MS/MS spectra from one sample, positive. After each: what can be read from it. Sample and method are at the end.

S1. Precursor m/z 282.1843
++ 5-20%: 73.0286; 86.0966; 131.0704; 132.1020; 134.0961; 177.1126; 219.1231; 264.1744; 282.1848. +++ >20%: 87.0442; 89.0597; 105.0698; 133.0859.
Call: Best ion formula, uncertain: C19H24NO+. This ion alone may not settle the call. Much of the strong signal is not assigned to this ion. tR 3.0 min.

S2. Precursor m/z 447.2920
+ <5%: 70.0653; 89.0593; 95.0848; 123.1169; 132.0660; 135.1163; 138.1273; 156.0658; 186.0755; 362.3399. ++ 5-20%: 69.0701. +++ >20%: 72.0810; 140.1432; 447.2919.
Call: Best ion formula, uncertain: C21H44NaO8+. This ion alone may not settle the call. tR 3.0 min.

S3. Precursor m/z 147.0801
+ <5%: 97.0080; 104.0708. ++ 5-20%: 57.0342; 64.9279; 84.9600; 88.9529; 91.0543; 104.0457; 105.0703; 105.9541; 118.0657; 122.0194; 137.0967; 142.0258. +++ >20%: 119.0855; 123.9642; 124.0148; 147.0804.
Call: Composition C10H11O+; not identified further. tR 3.0 min.

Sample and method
Source given for the study: environmental samples
Acquired on: Q Exactive
Preparation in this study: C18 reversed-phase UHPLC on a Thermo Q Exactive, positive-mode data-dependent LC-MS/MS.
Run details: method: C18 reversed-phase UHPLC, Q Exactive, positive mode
Dataset: EMP 500 Metabolomics
MassIVE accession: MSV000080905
